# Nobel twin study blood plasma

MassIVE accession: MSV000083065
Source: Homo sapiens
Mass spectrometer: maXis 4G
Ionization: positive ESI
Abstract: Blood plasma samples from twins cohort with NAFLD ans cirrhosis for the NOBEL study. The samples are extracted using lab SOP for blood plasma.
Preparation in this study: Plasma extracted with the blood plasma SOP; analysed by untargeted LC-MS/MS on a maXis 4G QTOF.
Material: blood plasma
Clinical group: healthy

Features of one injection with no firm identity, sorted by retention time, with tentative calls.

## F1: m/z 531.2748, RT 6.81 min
strong (>30%): 119.085 [C9H11+]
medium (5-30%): 133.064 [C9H9O+] 120.089 263.131 [C12H23O4S+] 531.271 [precursor] 397.203 [C21H33O5S+]
weak (<5%): 118.086 415.210
Which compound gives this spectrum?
Tentative composition C28H44NaO6S+. This ion alone may not settle the call. Confidence 0.79.

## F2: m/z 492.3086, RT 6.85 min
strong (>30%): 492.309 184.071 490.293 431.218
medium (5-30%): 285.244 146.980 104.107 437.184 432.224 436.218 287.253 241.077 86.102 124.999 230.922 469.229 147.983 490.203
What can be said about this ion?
Tentative composition C24H47NO7P+.

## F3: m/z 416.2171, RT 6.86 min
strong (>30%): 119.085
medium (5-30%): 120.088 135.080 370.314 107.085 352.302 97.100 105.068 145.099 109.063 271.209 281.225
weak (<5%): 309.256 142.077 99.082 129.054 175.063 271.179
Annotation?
Small ions: 135.080 C9H11O+, 119.085 C9H11+, 107.085 C8H11+. Formula: undetermined. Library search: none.

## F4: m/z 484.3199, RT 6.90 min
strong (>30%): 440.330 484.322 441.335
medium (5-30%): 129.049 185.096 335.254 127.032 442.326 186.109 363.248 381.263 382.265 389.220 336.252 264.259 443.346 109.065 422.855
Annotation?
Mass differences fit CO2 to 440.330. Small ions: 109.065 C7H9O+. Formula: undetermined. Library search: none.

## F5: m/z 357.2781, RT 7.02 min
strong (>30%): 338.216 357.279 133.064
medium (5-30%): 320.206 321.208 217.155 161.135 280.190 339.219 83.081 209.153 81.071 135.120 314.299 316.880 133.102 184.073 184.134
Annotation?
Ion formula C24H37O2+; adduct and structure open. A better scan would help confirm this. Some main peaks are unassigned, so the spectrum may be mixed.

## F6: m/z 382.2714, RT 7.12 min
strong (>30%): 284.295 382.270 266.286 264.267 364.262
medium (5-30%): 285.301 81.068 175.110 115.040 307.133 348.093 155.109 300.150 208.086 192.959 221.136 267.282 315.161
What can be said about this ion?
Tentatively the lipid SPBP 18:0;O2 (C18H40NO5P, [M+H]+).

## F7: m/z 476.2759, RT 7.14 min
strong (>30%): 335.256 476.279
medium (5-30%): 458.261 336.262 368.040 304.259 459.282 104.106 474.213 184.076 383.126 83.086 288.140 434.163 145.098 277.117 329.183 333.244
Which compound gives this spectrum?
Ion formula C23H43NO7P+; adduct and structure open. A better scan would help confirm this.

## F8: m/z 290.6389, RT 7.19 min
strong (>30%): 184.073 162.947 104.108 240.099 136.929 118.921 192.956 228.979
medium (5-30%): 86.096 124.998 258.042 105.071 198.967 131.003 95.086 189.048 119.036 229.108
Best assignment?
Small ions: 86.096 C5H12N+. Formula: undetermined. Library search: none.

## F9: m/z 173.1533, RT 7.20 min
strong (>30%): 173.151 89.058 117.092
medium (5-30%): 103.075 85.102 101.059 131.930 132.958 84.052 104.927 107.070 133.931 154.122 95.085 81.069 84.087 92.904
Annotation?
Small ions: 103.075 C5H11O2+, 101.059 C5H9O2+. Formula: undetermined. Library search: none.

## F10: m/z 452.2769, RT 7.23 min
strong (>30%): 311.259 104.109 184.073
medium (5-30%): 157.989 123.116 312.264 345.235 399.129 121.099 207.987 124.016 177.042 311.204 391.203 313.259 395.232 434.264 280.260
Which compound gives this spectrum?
Tentative composition C21H43NO7P+.

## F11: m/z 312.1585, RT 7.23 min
strong (>30%): 141.070 [C11H9+] 112.076 [C6H10NO+] 227.069 312.158 [precursor] 169.065 [C12H9O+] 197.060 [C13H9O2+] 84.080 [C5H10N+]
medium (5-30%): 95.085 [C7H11+] 277.218 170.066 199.077 293.218 133.102 [C10H13+] 164.108 257.191 86.097 [C5H12N+] 275.202 132.051
What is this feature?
[M+H]+ of C19H21NO3; best candidate, uncertain: Piperettine, O=C(C=CC=CC=Cc1ccc2c(c1)OCO2)N1CCCCC1. Confidence 0.68.
Possible structures for C19H21NO3 [M+H]+ (probability): 0.68 Piperettine, O=C(C=CC=CC=Cc1ccc2c(c1)OCO2)N1CCCCC1 | 0.32 not listed

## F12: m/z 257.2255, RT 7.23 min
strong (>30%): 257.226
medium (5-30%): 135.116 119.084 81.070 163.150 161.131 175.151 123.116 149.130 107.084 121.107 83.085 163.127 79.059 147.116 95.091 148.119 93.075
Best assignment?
Tentative composition C19H29+. A better scan would help confirm this.

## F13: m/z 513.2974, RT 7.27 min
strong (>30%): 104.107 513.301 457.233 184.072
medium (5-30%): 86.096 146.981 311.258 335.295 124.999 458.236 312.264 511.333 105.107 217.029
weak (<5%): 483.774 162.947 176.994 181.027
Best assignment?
Small ions: 104.107 C5H14NO+, 86.096 C5H12N+. Often a marker: 104.107 (choline); isomers are possible. Formula: undetermined. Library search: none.

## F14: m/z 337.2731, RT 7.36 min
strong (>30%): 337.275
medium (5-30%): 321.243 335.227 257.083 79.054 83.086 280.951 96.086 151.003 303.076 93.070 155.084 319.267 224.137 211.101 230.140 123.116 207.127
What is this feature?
[M+H]+ of C21H36O3; best candidate, uncertain: Pregnanetriol, CC(O)C1(O)CCC2C3CCC4CC(O)CCC4(C)C3CCC21C.

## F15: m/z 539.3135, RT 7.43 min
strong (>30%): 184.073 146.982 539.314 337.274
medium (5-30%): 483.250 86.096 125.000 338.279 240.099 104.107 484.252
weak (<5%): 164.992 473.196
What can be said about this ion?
Mass differences fit C4H8 to 483.250. Small ions: 104.107 C5H14NO+, 86.096 C5H12N+. Formula: undetermined. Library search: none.

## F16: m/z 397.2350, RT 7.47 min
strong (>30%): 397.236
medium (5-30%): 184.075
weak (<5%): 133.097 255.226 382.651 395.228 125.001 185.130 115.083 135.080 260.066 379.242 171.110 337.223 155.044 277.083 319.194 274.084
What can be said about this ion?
Small ions: 135.080 C9H11O+, 133.097 C5H13N2O2+. Formula: undetermined. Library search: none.

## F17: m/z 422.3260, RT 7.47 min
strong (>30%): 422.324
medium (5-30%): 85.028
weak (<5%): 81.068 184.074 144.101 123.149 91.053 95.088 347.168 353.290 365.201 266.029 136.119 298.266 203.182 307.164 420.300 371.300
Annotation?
Tentative composition C25H44NO4+.

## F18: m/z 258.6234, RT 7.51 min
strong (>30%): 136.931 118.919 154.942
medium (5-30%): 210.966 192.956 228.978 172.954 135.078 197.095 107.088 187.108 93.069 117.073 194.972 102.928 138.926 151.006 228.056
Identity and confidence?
Likely inorganic or metal-containing ion. Confidence 0.80.

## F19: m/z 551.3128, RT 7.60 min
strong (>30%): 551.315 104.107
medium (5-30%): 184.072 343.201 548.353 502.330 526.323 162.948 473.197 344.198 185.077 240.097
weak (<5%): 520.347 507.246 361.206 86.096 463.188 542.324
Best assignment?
Tentative composition C30H48O7P+. This ion alone may not settle the call.

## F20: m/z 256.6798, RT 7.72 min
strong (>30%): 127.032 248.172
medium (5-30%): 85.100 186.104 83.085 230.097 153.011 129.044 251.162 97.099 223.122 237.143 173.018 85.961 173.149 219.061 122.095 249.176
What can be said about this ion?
Formula: undetermined. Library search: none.

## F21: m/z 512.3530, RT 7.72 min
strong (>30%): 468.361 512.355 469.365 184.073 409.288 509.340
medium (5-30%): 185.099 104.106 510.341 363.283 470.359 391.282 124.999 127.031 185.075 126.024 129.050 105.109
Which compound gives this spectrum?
Tentative composition C25H55NO5PS+.

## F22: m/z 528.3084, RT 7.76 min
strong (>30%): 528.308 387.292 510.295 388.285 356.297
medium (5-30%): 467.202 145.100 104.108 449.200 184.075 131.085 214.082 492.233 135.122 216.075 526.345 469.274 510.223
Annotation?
Tentative composition C27H47NO7P+. A better scan would help confirm this.

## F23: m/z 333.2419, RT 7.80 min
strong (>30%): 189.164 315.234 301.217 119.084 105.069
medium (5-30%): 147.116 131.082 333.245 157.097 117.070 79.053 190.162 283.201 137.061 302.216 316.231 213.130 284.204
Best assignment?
Ion formula C21H33O3+; adduct and structure open.

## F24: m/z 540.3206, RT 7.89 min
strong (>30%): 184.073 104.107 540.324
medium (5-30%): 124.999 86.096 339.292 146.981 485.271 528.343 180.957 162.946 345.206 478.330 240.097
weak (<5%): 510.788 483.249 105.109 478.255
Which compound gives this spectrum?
Small ions: 104.107 C5H14NO+, 86.096 C5H12N+. Often a marker: 104.107 (choline); isomers are possible. Formula: undetermined. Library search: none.

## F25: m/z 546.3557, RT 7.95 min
strong (>30%): 546.355 [precursor] 184.073 [C5H15NO4P+] 104.107 [C5H14NO+] 544.340
medium (5-30%): 146.982 485.265 86.097 [C5H12N+] 124.999 [C2H6O4P+] 528.344 [C28H51NO6P+]
weak (<5%): 339.290 [C21H39O3+] 185.075 105.109
Best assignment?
Likely the lipid LPC 20:3 (C28H52NO7P, [M+H]+). Confidence 0.72.
